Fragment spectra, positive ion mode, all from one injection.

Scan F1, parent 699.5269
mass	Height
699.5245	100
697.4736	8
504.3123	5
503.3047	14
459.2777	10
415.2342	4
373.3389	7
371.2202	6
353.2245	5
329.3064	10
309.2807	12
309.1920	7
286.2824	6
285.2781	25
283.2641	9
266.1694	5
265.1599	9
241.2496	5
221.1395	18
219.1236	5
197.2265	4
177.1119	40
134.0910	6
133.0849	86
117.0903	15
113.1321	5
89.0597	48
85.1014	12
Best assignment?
Assigned ions: 177.1119 C8H17O4+, 133.0849 C6H13O3+, 89.0597 C4H9O2+. Likely formula C36H74O12 ([M+H]+, ion C36H75O12+). Confidence 0.73. RT = 7.0 min.
Possible structures for C36H74O12 [M+H]+ (probability): CCCCCCCCCCCCCCOCCOCCOCCOCCOCCOCCOCCOCCOCCOCCOCCO, p=38%; something else, p=62%

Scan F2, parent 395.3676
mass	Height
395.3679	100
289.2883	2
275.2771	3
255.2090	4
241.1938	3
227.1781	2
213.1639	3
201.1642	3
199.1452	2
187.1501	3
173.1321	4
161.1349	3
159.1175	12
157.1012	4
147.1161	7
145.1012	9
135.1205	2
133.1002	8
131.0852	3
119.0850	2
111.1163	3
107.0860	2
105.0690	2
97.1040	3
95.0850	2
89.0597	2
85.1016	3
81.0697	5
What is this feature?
Main product ions: 159.1175 C12H15+, 145.1012 C11H13+. Ion formula probably C29H47+. Likely class: Steroids and steroid derivatives. Confidence 0.88. RT = 6.9 min.
Possible structures (probability): Ikshusterol, CCC(CCC(C)C1CCC2C3C(O)C=C4CC(O)CCC4(C)C3CCC12C)C(C)C as [M+H-2H2O]+, p=19%; Stigmast-4-ene-3,6-diol, CCC(CCC(C)C1CCC2C3CC(O)C4=CC(O)CCC4(C)C3CCC12C)C(C)C as [M+H-2H2O]+, p=4%; CCC(CCC(C)C1CCC2C3C=CC4=CC=CCC4(C)C3CCC12C)C(C)C as [M+H]+, p=4%; something else, p=73%

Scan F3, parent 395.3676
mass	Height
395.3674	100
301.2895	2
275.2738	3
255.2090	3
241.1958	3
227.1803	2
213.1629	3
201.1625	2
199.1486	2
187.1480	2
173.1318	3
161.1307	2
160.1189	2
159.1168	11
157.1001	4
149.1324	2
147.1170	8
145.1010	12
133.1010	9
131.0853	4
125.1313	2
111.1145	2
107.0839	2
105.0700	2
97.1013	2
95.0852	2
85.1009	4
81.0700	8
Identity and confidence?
Fragment formulas: 159.1168 C12H15+, 145.1010 C11H13+, 133.1010 C10H13+. Ion formula probably C29H47+. Confidence 0.88. RT = 7.0 min.
Possible structures (probability): Ikshusterol, CCC(CCC(C)C1CCC2C3C(O)C=C4CC(O)CCC4(C)C3CCC12C)C(C)C as [M+H-2H2O]+, p=19%; Stigmast-4-ene-3,6-diol, CCC(CCC(C)C1CCC2C3CC(O)C4=CC(O)CCC4(C)C3CCC12C)C(C)C as [M+H-2H2O]+, p=4%; CCC(CCC(C)C1CCC2C3C=CC4=CC=CCC4(C)C3CCC12C)C(C)C as [M+H]+, p=4%; something else, p=73%

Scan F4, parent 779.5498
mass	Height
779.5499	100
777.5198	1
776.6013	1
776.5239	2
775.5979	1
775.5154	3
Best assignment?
Ion formula probably C39H80NaO13+. Another ion of the same compound would help confirm this. RT = 7.1 min

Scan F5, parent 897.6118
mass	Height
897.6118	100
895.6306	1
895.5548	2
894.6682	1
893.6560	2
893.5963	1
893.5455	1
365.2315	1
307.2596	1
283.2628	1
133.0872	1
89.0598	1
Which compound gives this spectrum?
Ion formula probably C44H90NaO16+. Another ion of the same compound would help confirm this. RT = 7.0 min

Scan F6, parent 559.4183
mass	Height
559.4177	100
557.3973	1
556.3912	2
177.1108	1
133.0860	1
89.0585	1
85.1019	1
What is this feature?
Ion formula probably C29H60NaO8+. This scan alone may not settle the call. RT = 7.2 min

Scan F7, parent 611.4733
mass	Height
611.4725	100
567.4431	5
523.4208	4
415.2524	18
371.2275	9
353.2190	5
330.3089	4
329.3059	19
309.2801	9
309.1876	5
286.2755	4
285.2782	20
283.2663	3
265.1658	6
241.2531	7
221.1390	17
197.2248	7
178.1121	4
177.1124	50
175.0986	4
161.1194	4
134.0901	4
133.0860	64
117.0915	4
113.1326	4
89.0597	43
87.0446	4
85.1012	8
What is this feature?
Main product ions: 177.1124 C8H17O4+, 133.0860 C6H13O3+, 89.0597 C4H9O2+. [M+H]+ of C32H66O10; probably CCCCCCCCCCCCCCOCCOCCOCCOCCOCCOCCOCCOCCOCCO or a near isomer. Likely class: Organooxygen compounds. Confidence 0.72. RT = 7.1 min.
Possible structures for C32H66O10 [M+H]+ (probability): CCCCCCCCCCCCCCOCCOCCOCCOCCOCCOCCOCCOCCOCCO, p=72%; something else, p=28%

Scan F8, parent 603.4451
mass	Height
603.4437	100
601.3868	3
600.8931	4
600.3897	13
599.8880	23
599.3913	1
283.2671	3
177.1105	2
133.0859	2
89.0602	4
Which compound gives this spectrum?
Small ions: 133.0859 C6H13O3+, 89.0602 C4H9O2+. RT = 6.9 min

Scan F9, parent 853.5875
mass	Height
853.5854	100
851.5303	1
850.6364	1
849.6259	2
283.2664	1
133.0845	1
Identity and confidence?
Ion formula probably C42H86NaO15+. Another ion of the same compound would help confirm this. RT = 7.0 min

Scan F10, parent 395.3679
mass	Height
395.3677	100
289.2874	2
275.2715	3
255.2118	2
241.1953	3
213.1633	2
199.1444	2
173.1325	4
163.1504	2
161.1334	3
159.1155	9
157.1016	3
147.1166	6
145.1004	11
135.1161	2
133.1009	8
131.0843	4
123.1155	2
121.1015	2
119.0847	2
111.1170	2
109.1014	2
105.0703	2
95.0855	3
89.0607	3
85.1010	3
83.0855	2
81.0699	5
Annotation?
Assigned ions: 147.1166 C11H15+, 145.1004 C11H13+, 133.1009 C10H13+, 81.0699 C6H9+. Ion formula probably C29H47+. Likely class: Steroids and steroid derivatives. Confidence 0.88. RT = 7.0 min.
Possible structures (probability): Ikshusterol, CCC(CCC(C)C1CCC2C3C(O)C=C4CC(O)CCC4(C)C3CCC12C)C(C)C as [M+H-2H2O]+, p=19%; Stigmast-4-ene-3,6-diol, CCC(CCC(C)C1CCC2C3CC(O)C4=CC(O)CCC4(C)C3CCC12C)C(C)C as [M+H-2H2O]+, p=4%; CCC(CCC(C)C1CCC2C3C=CC4=CC=CCC4(C)C3CCC12C)C(C)C as [M+H]+, p=4%; something else, p=73%

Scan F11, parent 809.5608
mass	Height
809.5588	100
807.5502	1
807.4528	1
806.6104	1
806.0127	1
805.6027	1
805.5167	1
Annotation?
Ion formula probably C40H82NaO14+. Another ion of the same compound would help confirm this. RT = 6.9 min

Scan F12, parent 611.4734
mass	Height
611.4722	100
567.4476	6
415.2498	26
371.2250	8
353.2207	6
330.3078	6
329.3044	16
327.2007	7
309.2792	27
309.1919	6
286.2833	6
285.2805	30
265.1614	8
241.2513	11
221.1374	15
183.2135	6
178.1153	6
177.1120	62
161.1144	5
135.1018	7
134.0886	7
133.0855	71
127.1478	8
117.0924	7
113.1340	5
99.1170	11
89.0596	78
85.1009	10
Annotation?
Assigned ions: 133.0855 C6H13O3+, 89.0596 C4H9O2+. [M+H]+ of C32H66O10; probably CCCCCCCCCCCCCCOCCOCCOCCOCCOCCOCCOCCOCCOCCO or a near isomer. Likely class: Organooxygen compounds. Confidence 0.71. RT = 7.1 min.
Possible structures for C32H66O10 [M+H]+ (probability): CCCCCCCCCCCCCCOCCOCCOCCOCCOCCOCCOCCOCCOCCO, p=71%; something else, p=29%

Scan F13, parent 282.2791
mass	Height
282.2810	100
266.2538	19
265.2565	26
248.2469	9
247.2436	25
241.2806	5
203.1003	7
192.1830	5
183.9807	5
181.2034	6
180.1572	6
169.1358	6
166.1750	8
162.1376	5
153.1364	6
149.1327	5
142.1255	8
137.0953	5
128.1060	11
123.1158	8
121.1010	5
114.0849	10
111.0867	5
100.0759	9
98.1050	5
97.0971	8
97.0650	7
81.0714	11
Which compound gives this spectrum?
Small ions: 100.0759 C5H10NO+, 97.0650 C6H9O+. RT = 7.1 min

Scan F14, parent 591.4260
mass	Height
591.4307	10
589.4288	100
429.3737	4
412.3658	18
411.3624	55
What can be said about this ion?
Fragments: 429.3737 C29H49O2+, 411.3624 C29H47O+. Likely formula C35H58O7 ([M+H]+, ion C35H59O7+). Much of the strong signal is not assigned to this ion. RT = 7.1 min

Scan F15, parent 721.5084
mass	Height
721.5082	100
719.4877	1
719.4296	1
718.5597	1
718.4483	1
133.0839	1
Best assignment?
Ion formula probably C36H74NaO12+. Another ion of the same compound would help confirm this. RT = 6.9 min

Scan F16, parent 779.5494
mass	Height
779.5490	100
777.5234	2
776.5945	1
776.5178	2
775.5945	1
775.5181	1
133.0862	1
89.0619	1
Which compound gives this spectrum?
Ion formula probably C39H80NaO13+. Another ion of the same compound would help confirm this. RT = 7.1 min

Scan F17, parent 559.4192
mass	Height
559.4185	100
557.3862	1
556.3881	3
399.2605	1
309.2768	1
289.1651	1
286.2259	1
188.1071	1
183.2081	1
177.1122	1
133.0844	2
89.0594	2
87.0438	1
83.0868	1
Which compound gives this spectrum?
Ion formula probably C29H60NaO8+. This scan alone may not settle the call. RT = 7.2 min

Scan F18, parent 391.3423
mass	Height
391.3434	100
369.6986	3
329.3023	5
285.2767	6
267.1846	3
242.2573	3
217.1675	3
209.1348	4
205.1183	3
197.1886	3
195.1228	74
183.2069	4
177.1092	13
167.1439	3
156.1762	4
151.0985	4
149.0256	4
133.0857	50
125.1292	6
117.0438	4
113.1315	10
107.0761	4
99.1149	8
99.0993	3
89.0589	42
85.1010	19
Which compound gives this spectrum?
Likely formula C22H46O5 ([M+H]+, ion C22H47O5+). This scan alone may not settle the call. Confidence 0.76. RT = 7.2 min.
Possible structures for C22H46O5 [M+H]+ (probability): 2-[2-[2-(2-tetradecoxyethoxy)ethoxy]ethoxy]ethanol, CCCCCCCCCCCCCCOCCOCCOCCOCCO, p=28%; 1-[2-[2-[2-(2-heptoxyethoxy)ethoxy]ethoxy]ethoxy]heptane, CCCCCCCOCCOCCOCCOCCOCCCCCCC, p=5%; 1-[2-[2-[2-(2-hexoxyethoxy)ethoxy]ethoxy]ethoxy]octane, CCCCCCCCOCCOCCOCCOCCOCCCCCC, p=4%; 2-[2-[2-(2-tetradecan-6-yloxyethoxy)ethoxy]ethoxy]ethanol, CCCCCCCCC(CCCCC)OCCOCCOCCOCCO, p=4%; something else, p=59%

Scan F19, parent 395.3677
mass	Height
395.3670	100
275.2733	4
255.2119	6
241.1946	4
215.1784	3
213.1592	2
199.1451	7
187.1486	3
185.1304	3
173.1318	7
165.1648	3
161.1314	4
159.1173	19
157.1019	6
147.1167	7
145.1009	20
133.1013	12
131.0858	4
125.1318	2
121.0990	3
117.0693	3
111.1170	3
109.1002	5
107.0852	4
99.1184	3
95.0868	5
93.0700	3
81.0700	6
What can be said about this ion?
Fragment formulas: 159.1173 C12H15+, 147.1167 C11H15+, 145.1009 C11H13+, 133.1013 C10H13+. Ion formula probably C29H47+. Likely class: Steroids and steroid derivatives. Confidence 0.88. RT = 7.0 min.
Possible structures (probability): Ikshusterol, CCC(CCC(C)C1CCC2C3C(O)C=C4CC(O)CCC4(C)C3CCC12C)C(C)C as [M+H-2H2O]+, p=19%; Stigmast-4-ene-3,6-diol, CCC(CCC(C)C1CCC2C3CC(O)C4=CC(O)CCC4(C)C3CCC12C)C(C)C as [M+H-2H2O]+, p=4%; CCC(CCC(C)C1CCC2C3C=CC4=CC=CCC4(C)C3CCC12C)C(C)C as [M+H]+, p=4%; something else, p=73%
